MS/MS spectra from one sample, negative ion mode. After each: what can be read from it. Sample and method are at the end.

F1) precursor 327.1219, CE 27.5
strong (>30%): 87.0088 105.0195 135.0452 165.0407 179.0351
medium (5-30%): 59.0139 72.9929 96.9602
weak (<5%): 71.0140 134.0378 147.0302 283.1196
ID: Formula candidates: C12H24O8P- 0.62. Assuming C12H24O8P-: main product ions: 179.0351 C9H7O4-, 135.0452 C8H7O2-, 87.0088 C3H3O3-. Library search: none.

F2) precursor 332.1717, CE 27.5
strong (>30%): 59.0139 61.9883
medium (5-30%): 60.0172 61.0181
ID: Ion formula probably C15H26NO7-.

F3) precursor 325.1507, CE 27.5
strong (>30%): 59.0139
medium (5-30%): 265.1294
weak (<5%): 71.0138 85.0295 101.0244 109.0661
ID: C13H25O9-; most likely C11H22O7 as [M+CH3COO]-. No structure assigned.

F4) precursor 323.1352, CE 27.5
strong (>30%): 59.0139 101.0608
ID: Peaks explained: 101.0608 C5H9O2-, 59.0139 C2H3O2-. C13H23O9-; most likely C11H20O7 as [M+CH3COO]-. No structure assigned.

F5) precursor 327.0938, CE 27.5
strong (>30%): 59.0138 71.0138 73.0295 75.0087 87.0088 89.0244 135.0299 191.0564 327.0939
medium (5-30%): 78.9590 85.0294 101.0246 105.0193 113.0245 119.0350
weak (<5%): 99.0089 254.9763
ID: Main product ions: 191.0564 C7H11O6-, 135.0299 C4H7O5-, 89.0244 C3H5O3-, 87.0088 C3H3O3-, 75.0087 C2H3O3-, 59.0138 C2H3O2-. Ion formula probably C11H19O11-.

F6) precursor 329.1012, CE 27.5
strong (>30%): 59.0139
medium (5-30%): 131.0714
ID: By mass alone: 131.0714 C6H11O3-, 59.0139 C2H3O2-. Formula: undetermined. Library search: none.

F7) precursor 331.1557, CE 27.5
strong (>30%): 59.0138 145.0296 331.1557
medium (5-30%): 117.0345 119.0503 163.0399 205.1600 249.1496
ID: Fragment formulas: 249.1496 C15H21O3-, 145.0296 C9H5O2-, 117.0345 C8H5O-, 59.0138 C2H3O2-. Ion formula probably C19H23O5-.

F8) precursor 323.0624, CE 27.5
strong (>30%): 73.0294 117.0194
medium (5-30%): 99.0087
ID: Formula candidates: C11H15O11- 0.86. The first would be C11H16O11 as [M-H]-. Assuming C11H15O11-: peaks explained: 117.0194 C4H5O4-, 73.0294 C3H5O2-. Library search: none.

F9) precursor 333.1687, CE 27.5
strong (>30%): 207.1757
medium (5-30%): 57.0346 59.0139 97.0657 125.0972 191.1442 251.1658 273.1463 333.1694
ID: By mass alone: 97.0657 C6H9O-, 59.0139 C2H3O2-, 57.0346 C3H5O-. Formula: undetermined. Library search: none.

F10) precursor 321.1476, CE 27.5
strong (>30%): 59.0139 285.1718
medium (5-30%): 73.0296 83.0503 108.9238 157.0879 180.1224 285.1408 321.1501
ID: Neutral losses: HCl to 285.1718. Main product ions: 285.1718 C15H25O5-, 59.0139 C2H3O2-. Ion formula probably C15H26ClO5-.

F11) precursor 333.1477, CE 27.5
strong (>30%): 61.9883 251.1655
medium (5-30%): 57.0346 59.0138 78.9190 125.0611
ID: By mass alone: 125.0611 C7H9O2-, 59.0138 C2H3O2-, 57.0346 C3H5O-. Formula: undetermined. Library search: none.

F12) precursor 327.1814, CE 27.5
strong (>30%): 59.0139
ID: C17H27O6-; most likely C17H28O6 as [M-H]-. No structure assigned.

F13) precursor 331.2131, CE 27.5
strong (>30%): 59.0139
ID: Ion formula probably C17H31O6-.

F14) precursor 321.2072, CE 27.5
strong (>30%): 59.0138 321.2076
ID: C19H29O4-; most likely C19H30O4 as [M-H]-. No structure assigned.

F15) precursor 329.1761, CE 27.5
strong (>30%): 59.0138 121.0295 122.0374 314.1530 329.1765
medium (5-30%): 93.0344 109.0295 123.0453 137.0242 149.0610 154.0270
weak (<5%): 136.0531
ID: Main product ions: 149.0610 C9H9O2-, 121.0295 C7H5O2-, 109.0295 C6H5O2-, 59.0138 C2H3O2-. [M-H]- of C20H26O4; a weak lead is dihydroguaiaretic acid, COc1cc(CC(C)C(C)Cc2ccc(O)c(OC)c2)ccc1O or something close to it. Class: Dibenzylbutane lignans.
Chance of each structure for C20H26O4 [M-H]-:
  dihydroguaiaretic acid, COc1cc(CC(C)C(C)Cc2ccc(O)c(OC)c2)ccc1O, p=0.41
  COc1ccc(CC(C)C(C)Cc2ccc(O)c(O)c2)cc1OC, p=0.10
  COc1ccc(CC(C)C(C)Cc2ccc(O)c(OC)c2)cc1O, p=0.03
  dimethylnordihydroguarierate acid, COc1ccc(CC(C)C(C)Cc2ccc(OC)c(O)c2)cc1O, p=0.03
  not listed, p=0.43

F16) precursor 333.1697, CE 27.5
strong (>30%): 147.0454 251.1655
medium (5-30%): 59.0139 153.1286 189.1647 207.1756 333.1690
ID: Formula candidates: C19H25O5- 0.56. The first would be C19H26O5 as [M-H]-. Assuming C19H25O5-: assigned ions: 251.1655 C15H23O3-, 189.1647 C14H21-, 153.1286 C10H17O-, 147.0454 C9H7O2-, 59.0139 C2H3O2-. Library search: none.

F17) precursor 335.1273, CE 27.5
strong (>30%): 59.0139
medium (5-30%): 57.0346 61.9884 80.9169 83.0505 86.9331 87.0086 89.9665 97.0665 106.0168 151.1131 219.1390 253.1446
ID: By mass alone: 151.1131 C10H15O-, 83.0505 C5H7O-, 59.0139 C2H3O2-. Formula candidates: C14H24O7P- 0.44. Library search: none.

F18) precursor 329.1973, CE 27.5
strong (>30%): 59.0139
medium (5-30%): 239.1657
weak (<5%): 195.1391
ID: Peaks explained: 239.1657 C14H23O3-, 195.1391 C12H19O2-, 59.0139 C2H3O2-. C17H29O6-; most likely C17H30O6 as [M-H]-. No structure assigned.

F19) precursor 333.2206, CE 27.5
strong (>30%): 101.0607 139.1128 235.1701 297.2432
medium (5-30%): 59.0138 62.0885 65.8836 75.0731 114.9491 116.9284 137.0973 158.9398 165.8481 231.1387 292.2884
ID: Fragments: 297.2432 C18H33O3-, 101.0607 C5H9O2-. Ion formula probably C18H34ClO3-.
Chance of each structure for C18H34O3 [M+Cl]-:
  FA 18:1+1O, CCCCCCCCC1OC1CCCCCCCC(=O)O, p=0.29
  10-Oxooctadecanoic acid, CCCCCCCCC(=O)CCCCCCCCC(=O)O, p=0.08
  not listed, p=0.63

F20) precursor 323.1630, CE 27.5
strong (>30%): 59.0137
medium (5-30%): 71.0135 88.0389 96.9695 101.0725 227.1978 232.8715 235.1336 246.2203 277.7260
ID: Formula candidates: C14H28O6P- 0.71. The first would be C14H29O6P as [M-H]-. Assuming C14H28O6P-: assigned ions: 235.1336 C14H19O3-, 96.9695 H2O4P-, 71.0135 C3H3O2-, 59.0137 C2H3O2-. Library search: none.

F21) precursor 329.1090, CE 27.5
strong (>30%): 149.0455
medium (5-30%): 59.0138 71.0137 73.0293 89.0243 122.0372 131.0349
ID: Neutral losses: C6H12O6 to 149.0455. By mass alone: 89.0243 C3H5O3-, 73.0293 C3H5O2-, 59.0138 C2H3O2-. Often a marker: 89.0243 (lactate); isomers are possible. Formula: undetermined. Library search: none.

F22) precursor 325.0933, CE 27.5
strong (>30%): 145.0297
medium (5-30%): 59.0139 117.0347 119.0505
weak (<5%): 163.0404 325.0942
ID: Neutral losses: C6H12O6 to 145.0297. [M-H]- of C15H18O8; a weak lead is O=C(C=Cc1ccc(O)cc1)OC1C(O)OC(CO)C(O)C1O or something close to it. Class: Cinnamic acids and derivatives.
Chance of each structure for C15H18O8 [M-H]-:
  O=C(C=Cc1ccc(O)cc1)OC1C(O)OC(CO)C(O)C1O, p=0.22
  O=C(C=Cc1ccc(O)cc1)OC1C(CO)OC(O)C(O)C1O, p=0.03
  not listed, p=0.75

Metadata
Study organism: Illicium henryi
Mass spectrometer: Q Exactive
Title: Reference metabolome of Illicium henryi, several tissues, redundant spectra removed
